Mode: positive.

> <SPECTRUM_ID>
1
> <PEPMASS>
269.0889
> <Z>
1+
84.0444 = 8.7 (C4H6NO+)
95.0855 = 12.1 (C7H11+)
123.0803 = 9.9 (C8H11O+)
125.0708 = 9.3 (C6H9N2O+)
130.0498 = 34.4 (C5H8NO3+)
145.1012 = 12.7 (C11H13+)
173.0961 = 11.4 (C12H13O+ (CHN2NaO2 lost))
187.1116 = 13.9
191.1066 = 10.4
205.1224 = 9.6
215.1067 = 13.6
233.1169 = 13.3
250.1910 = 22.5
269.0892 = 100.0 (C13H14N2NaO3+ precursor)
Interpretation: [M+Na]+ of C13H14N2O3; best candidate, uncertain: Antineoplaston A10, O=C1CCC(NC(=O)Cc2ccccc2)C(=O)N1. This ion alone may not settle the call. Confidence 0.62. Observed at 3.0 min.

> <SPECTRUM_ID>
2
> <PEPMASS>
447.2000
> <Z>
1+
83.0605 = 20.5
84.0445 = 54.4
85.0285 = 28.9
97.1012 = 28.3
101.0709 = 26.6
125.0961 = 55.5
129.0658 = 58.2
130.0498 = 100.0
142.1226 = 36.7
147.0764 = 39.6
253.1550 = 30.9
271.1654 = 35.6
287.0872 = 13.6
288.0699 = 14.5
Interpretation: Fragments with one fitting formula: 147.0764 C5H11N2O3+, 142.1226 C8H16NO+, 130.0498 C5H8NO3+, 129.0658 C5H9N2O2+, 125.0961 C8H13O+, 101.0709 C4H9N2O+, 97.1012 C7H13+, 85.0285 C4H5O2+, 84.0445 C4H6NO+, 83.0605 C4H7N2+. Formula candidates: C23H28N4NaO4+ (score 0.09, explains 93%). Observed at 3.0 min.

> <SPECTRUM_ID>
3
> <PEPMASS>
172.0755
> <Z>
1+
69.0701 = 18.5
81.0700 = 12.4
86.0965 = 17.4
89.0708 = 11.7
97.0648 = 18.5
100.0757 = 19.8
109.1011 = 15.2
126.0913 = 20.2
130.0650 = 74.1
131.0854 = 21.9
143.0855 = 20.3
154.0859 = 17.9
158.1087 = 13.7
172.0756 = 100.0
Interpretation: Ion formula C11H10NO+; adduct and structure open. Observed at 3.0 min.

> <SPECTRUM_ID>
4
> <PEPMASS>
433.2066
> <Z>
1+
67.0545 = 8.5 (C5H7+)
85.0284 = 20.3 (C4H5O2+)
93.0698 = 25.9 (C7H9+)
95.0491 = 10.2 (C6H7O+)
95.0855 = 7.9 (C7H11+)
97.0648 = 6.0 (C6H9O+)
111.0803 = 68.0 (C7H11O+)
121.0647 = 8.0 (C8H9O+)
123.0803 = 6.7 (C8H11O+)
139.0753 = 100.0 (C8H11O2+)
141.0180 = 5.9 (C6H5O4+)
155.1066 = 5.7 (C9H15O2+)
157.0859 = 15.2 (C8H13O3+)
221.1537 = 8.9 (C14H21O2+)
Interpretation: Ion C20H33O10+, likely [M+H]+ of C20H32O10; structure open. Confidence 0.86. Observed at 3.0 min.

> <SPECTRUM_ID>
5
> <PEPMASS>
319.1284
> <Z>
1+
84.0445 = 5.6 (C4H6NO+)
85.0285 = 8.9 (C4H5O2+)
87.0441 = 4.8 (C4H7O2+)
102.0549 = 5.1 (C4H8NO2+)
130.0650 = 100.0 (C9H8N+ indolylmethyl (quinolinium))
131.0685 = 6.0
146.0598 = 5.2 (C9H8NO+)
148.0603 = 19.7 (C5H10NO4+ (piece *NC(CCC(=O)O)C(=O)O))
159.0915 = 7.2 (C10H11N2+)
172.0756 = 19.8 (C11H10NO+ (piece *C(=O)CCc1c[nH]c2ccccc12))
188.0704 = 22.3 (C11H10NO2+)
255.1124 = 7.1 (C15H15N2O2+ (CH2O2 + H2O lost))
273.1233 = 4.1 (C15H17N2O3+ (CH2O2 lost))
283.1071 = 3.8
Interpretation: Likely 2-[3-(1H-indol-3-yl)propanoylamino]pentanedioic acid, O=C(O)CCC(NC(=O)CCc1c[nH]c2ccccc12)C(=O)O (C16H18N2O5, [M+H]+). Likely class: Carboxylic acids and derivatives. Confidence 0.74. Observed at 3.1 min.
Candidates for C16H18N2O5 [M+H]+, with the chance of each: 2-[3-(1H-indol-3-yl)propanoylamino]pentanedioic acid, O=C(O)CCC(NC(=O)CCc1c[nH]c2ccccc12)C(=O)O (74%); 2-(3-indol-1-ylpropanoylamino)pentanedioic acid, O=C(O)CCC(NC(=O)CCn1ccc2ccccc21)C(=O)O (4%); something else (22%)

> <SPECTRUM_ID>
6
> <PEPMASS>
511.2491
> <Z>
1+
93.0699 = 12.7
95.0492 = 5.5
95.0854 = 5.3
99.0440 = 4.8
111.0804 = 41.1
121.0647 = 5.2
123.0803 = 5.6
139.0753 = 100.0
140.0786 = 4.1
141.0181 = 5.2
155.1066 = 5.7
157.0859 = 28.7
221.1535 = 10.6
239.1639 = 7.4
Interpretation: Fragments with one fitting formula: 157.0859 C8H13O3+, 155.1066 C9H15O2+, 123.0803 C8H11O+, 121.0647 C8H9O+, 111.0804 C7H11O+, 95.0854 C7H11+, 95.0492 C6H7O+, 93.0699 C7H9+. Formula candidates: C33H35O5+ (score 0.09, explains 94%). Observed at 3.1 min.

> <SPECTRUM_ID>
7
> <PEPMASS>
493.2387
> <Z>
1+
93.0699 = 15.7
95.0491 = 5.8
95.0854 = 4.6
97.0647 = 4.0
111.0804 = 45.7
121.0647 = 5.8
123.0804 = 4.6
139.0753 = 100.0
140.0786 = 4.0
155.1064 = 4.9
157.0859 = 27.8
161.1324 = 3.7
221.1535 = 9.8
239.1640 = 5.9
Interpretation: Fragments with one fitting formula: 157.0859 C8H13O3+, 121.0647 C8H9O+, 111.0804 C7H11O+, 95.0491 C6H7O+, 93.0699 C7H9+. Observed at 3.1 min.

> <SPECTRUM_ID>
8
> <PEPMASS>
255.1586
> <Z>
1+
61.0401 = 100.0
81.0700 = 37.7 (C6H9+)
93.0698 = 32.3 (C7H9+)
95.0855 = 49.4 (C7H11+)
107.0854 = 30.3 (C8H11+)
119.0854 = 35.2 (C9H11+)
133.1011 = 36.7 (C10H13+)
159.1170 = 34.1 (C12H15+ (C2H8O4 lost))
173.1325 = 49.0 (C13H17+ (CH6O4 lost))
177.0295 = 28.7
191.1430 = 37.1 (C13H19O+ (CH2O2 + H2O lost))
201.1271 = 31.5 (C14H17O+ (3 H2O lost))
219.1379 = 78.3 (C14H19O2+ (2 H2O lost))
237.1485 = 57.9 (C14H21O3+ (H2O lost))
Interpretation: Ion C14H23O4+, likely [M+H]+ of C14H22O4; structure open. Confidence 0.84. Observed at 3.1 min.
Candidates for C14H22O4 [M+H]+, with the chance of each: aspergillide A, CC1CCCC=CC2CCC(O)C(CC(=O)O1)O2 (11%); CC1CCCC=CC(O)CCC(O)C=CC(=O)O1 (in silico) (5%); something else (84%)

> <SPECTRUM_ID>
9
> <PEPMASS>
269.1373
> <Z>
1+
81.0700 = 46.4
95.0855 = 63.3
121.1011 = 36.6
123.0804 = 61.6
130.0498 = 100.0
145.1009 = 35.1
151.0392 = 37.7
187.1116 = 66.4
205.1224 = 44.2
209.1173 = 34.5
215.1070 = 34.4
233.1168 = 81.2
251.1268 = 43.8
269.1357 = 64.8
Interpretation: Losses from the precursor: H2O to 251.1268, 2 H2O to 233.1168, CH2O2 + H2O to 205.1224, C6H10O4 to 123.0804. Fragments with one fitting formula: 145.1009 C11H13+, 123.0804 C8H11O+, 121.1011 C9H13+, 95.0855 C7H11+, 81.0700 C6H9+. Observed at 3.1 min.

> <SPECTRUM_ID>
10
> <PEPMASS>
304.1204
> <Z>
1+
76.0217 = 12.2 (C2H6NS+)
85.0284 = 19.3 (C4H5O2+)
86.0964 = 17.4 (C5H12N+)
95.0854 = 62.9 (C7H11+)
104.0527 = 19.4 (C4H10NS+)
116.0705 = 11.2 (C5H10NO2+)
118.0319 = 12.8 (C4H8NOS+)
122.0269 = 100.0 (C3H8NO2S+)
123.0803 = 28.9 (C8H11O+)
132.1018 = 13.8 (C6H14NO2+)
141.0909 = 40.6 (C8H13O2+)
146.0269 = 12.1 (C5H8NO2S+)
146.0633 = 15.2 (C6H12NOS+)
164.0375 = 48.2 (C5H10NO3S+)
Interpretation: Ion C13H22NO5S+, likely [M+H]+ of C13H21NO5S; structure open. Likely class: Carboxylic acids and derivatives. Confidence 0.82. Observed at 3.1 min.

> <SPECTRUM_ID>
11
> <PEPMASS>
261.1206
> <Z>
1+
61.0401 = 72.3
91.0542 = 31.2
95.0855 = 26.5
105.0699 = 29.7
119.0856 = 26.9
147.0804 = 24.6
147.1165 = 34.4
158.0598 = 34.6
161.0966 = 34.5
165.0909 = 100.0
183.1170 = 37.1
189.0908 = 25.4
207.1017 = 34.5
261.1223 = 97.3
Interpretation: Fragments with one fitting formula: 119.0856 C9H11+, 105.0699 C8H9+, 95.0855 C7H11+, 91.0542 C7H7+. Observed at 3.1 min.

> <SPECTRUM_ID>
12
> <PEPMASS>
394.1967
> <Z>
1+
86.0965 = 70.0 (C5H12N+)
95.0855 = 9.8 (C7H11+)
109.1011 = 10.0 (C8H13+)
114.0663 = 8.6 (C4H8N3O+)
120.0808 = 37.9 (C8H10N+)
123.1167 = 14.2 (C9H15+)
141.0178 = 7.8 (C6H5O4+)
165.1640 = 7.2 (C12H21+)
166.0860 = 20.8 (C9H12NO2+)
170.0597 = 8.8 (C11H8NO+)
201.1235 = 100.0 (C9H17N2O3+)
229.1179 = 13.8 (C10H17N2O4+)
235.1076 = 16.3 (C12H15N2O3+)
292.0602 = 8.0
Interpretation: Tentatively Leu-Phe-Asp, CC(C)CC(N)C(=O)NC(Cc1ccccc1)C(=O)NC(CC(=O)O)C(=O)O or a related isomer (C19H27N3O6, [M+H]+). Confidence 0.51. Observed at 3.1 min.

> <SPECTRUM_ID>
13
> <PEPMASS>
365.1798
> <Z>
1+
69.0701 = 12.9 (C5H9+)
81.0701 = 7.1 (C6H9+)
85.0285 = 20.6 (C4H5O2+)
91.0543 = 5.9 (C7H7+)
93.0700 = 8.6 (C7H9+)
95.0854 = 11.3 (C7H11+)
97.0647 = 9.4 (C6H9O+)
107.0854 = 17.4 (C8H11+)
109.1014 = 6.8 (C8H13+)
111.1169 = 5.4 (C8H15+)
135.1168 = 47.9 (C10H15+)
153.1274 = 100.0 (C10H17O+)
154.1305 = 5.5
171.1379 = 86.4 (C10H19O2+)
Interpretation: Ion C16H29O9+, likely [M+H]+ of C16H28O9; structure open. Confidence 0.84. Observed at 3.1 min.

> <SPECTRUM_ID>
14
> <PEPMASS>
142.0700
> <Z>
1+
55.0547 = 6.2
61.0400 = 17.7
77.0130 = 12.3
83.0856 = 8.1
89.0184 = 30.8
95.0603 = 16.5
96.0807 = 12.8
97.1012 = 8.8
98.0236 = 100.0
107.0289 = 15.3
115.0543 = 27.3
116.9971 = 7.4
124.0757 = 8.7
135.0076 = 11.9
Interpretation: Fragments with one fitting formula: 96.0807 C6H10N+, 83.0856 C6H11+, 55.0547 C4H7+. Observed at 3.1 min.

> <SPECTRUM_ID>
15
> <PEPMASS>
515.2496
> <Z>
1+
55.0547 = 6.3 (C4H7+)
83.0605 = 9.4 (C4H7N2+)
84.0444 = 25.7 (C4H6NO+)
97.1011 = 13.4 (C7H13+)
101.0709 = 22.3 (C4H9N2O+)
125.0960 = 31.6 (C8H13O+)
129.0658 = 38.6 (C5H9N2O2+)
130.0498 = 100.0 (C5H8NO3+)
142.1226 = 12.7 (C8H16NO+)
147.0763 = 42.0 (C5H11N2O3+)
170.0600 = 52.4 (C11H8NO+)
253.1545 = 3.9
254.1384 = 11.5 (C13H20NO4+)
271.1648 = 38.4 (C13H23N2O4+)
Interpretation: Tentative composition C26H35N4O7+. Likely class: Carboxylic acids and derivatives. Confidence 0.81. Observed at 3.1 min.

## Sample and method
Organism: Homo sapiens
Mass spectrometer: Q Exactive
Preparation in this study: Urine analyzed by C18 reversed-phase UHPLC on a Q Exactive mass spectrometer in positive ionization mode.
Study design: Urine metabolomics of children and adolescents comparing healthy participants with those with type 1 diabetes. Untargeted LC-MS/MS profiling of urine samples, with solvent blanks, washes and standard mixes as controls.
Clinical group: healthy
Method: C18 RP-UHPLC positive mode, Q Exactive
Material: urine
Study: SEED Grants - - Urine
Keywords: GNPS, Urine, SEED Grants, Metabolomics
Repository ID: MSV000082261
